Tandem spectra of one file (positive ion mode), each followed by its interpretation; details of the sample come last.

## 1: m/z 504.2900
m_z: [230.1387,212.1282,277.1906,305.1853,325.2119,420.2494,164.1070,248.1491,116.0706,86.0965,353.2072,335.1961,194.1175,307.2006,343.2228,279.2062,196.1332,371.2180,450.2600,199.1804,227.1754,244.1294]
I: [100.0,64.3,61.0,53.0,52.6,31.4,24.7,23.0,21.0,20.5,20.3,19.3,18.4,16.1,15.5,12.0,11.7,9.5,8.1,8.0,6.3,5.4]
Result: Best ion formula, uncertain: C23H42N3O9+. Estimated probability 0.68. Elutes at 1.9 min.

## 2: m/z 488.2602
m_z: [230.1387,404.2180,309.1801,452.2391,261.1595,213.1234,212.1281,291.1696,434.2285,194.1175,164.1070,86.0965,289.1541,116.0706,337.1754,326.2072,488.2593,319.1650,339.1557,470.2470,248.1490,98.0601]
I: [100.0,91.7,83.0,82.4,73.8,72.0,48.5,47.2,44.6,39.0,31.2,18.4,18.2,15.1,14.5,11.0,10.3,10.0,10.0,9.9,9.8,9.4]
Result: Losses from the precursor: 2 H2O to 452.2391, 3 H2O to 434.2285, C6H10O5 to 326.2072. Likely formula C22H37N3O9 ([M+H]+, ion C22H38N3O9+). Estimated probability 0.85. Elutes at 1.8 min.
Candidates for C22H37N3O9 [M+H]+, with the chance of each: CC(C)CC(NCC(=O)C(O)C(O)C(O)CO)C(=O)N1CCCC1C(=O)N1CCCC1C(=O)O (in silico) 0.09; CCC(C)C(NCC(=O)C(O)C(O)C(O)CO)C(=O)N1CCCC1C(=O)N1CCCC1C(=O)O (in silico) 0.05; not listed 0.86

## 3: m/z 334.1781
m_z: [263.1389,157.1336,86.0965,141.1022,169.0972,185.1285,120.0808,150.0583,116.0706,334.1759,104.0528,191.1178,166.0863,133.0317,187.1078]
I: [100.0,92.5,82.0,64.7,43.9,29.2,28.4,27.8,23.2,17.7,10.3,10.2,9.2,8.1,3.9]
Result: [M+H]+ of C17H23N3O4; a weak lead is Ala-Pro-Phe, CC(N)C(=O)N1CCCC1C(=O)NC(Cc1ccccc1)C(=O)O or something close to it. This scan alone may not settle the call. Estimated probability 0.66. Elutes at 1.9 min.
Candidates for C17H23N3O4 [M+H]+, with the chance of each: Ala-Pro-Phe, CC(N)C(=O)N1CCCC1C(=O)NC(Cc1ccccc1)C(=O)O 0.66; not listed 0.34

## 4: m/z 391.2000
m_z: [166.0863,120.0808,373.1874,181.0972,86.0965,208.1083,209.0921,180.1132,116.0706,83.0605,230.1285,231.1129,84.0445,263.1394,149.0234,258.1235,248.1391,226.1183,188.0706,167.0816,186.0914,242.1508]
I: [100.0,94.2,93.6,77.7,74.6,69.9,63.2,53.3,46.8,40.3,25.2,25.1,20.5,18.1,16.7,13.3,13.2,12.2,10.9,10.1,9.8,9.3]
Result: [M+H]+ of C19H26N4O5; a weak lead is Gln-Pro-Phe, NC(=O)CCC(N)C(=O)N1CCCC1C(=O)NC(Cc1ccccc1)C(=O)O or something close to it. Estimated probability 0.51. Elutes at 1.9 min.
Candidates for C19H26N4O5 [M+H]+, with the chance of each: Gln-Phe-Pro, NC(=O)CCC(N)C(=O)NC(Cc1ccccc1)C(=O)N1CCCC1C(=O)O 0.11; Gln-Pro-Phe, NC(=O)CCC(N)C(=O)N1CCCC1C(=O)NC(Cc1ccccc1)C(=O)O 0.06; not listed 0.83

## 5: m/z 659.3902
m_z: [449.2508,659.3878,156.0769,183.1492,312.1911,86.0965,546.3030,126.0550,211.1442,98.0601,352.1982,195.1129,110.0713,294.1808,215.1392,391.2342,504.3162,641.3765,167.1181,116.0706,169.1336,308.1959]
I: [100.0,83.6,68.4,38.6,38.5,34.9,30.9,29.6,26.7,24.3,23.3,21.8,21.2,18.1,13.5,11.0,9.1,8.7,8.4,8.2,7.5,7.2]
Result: Likely formula C32H50N8O7 ([M+H]+, ion C32H51N8O7+). Estimated probability 0.85. Elutes at 1.8 min.
Candidates for C32H50N8O7 [M+H]+, with the chance of each: CC(C)CC(N)C(=O)N1CCCC1C(=O)N1CCCC1C(=O)N1CCCC1C(=O)NC(C(=O)NC(Cc1cnc[nH]1)C(=O)O)C(C)C (in silico) 0.08; CCC(C)C(N)C(=O)N1CCCC1C(=O)N1CCCC1C(=O)N1CCCC1C(=O)NC(C(=O)NC(Cc1cnc[nH]1)C(=O)O)C(C)C (in silico) 0.04; not listed 0.88

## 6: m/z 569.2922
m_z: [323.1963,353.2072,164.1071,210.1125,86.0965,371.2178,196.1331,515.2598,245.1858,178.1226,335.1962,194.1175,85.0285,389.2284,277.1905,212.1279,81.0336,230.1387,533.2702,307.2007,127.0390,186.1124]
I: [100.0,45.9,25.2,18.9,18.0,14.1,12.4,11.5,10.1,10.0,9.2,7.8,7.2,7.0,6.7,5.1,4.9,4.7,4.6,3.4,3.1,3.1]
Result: Losses from the precursor: 3 H2O to 515.2598, C12H20O10 to 245.1858. By mass alone: 86.0965 C5H12N+, 85.0285 C4H5O2+. Often a marker: 86.0965 (leucine or isoleucine immonium); isomers are possible. Formula: undetermined. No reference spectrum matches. Elutes at 1.9 min.

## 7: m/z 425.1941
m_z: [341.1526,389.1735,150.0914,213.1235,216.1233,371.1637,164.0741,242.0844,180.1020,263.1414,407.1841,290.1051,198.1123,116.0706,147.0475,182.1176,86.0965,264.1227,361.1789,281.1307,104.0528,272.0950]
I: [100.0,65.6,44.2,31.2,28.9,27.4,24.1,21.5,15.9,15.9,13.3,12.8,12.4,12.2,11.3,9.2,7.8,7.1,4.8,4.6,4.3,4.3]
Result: Losses from the precursor: H2O to 407.1841, 2 H2O to 389.1735, 3 H2O to 371.1637, C6H10O5 to 263.1414. Likely formula C17H32N2O8S ([M+H]+, ion C17H33N2O8S+). Estimated probability 0.82. Elutes at 1.8 min.
Candidates for C17H32N2O8S [M+H]+, with the chance of each: COC(=O)C(CCSC)NC(=O)C(NCC(=O)C(O)C(O)C(O)CO)C(C)C (in silico) 0.11; COC(=O)C(CCSC)NC(=O)C(NCC1(O)OCC(O)C(O)C1O)C(C)C (in silico) 0.03; not listed 0.86

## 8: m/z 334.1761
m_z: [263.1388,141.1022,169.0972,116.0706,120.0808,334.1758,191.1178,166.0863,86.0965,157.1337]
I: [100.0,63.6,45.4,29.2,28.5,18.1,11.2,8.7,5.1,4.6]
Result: [M+H]+ of C17H23N3O4; probably Ala-Pro-Phe, CC(N)C(=O)N1CCCC1C(=O)NC(Cc1ccccc1)C(=O)O or a near isomer. Estimated probability 0.74. Elutes at 1.9 min.
Candidates for C17H23N3O4 [M+H]+, with the chance of each: Ala-Pro-Phe, CC(N)C(=O)N1CCCC1C(=O)NC(Cc1ccccc1)C(=O)O 0.74; not listed 0.26

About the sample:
Species: Zea mays, Bacillus subtilis
Instrument: Q-Exactive
Preparation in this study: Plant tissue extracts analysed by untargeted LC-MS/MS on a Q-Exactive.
Time: time point T4
Material: seed
Title: Corn Time Laps II
Keywords: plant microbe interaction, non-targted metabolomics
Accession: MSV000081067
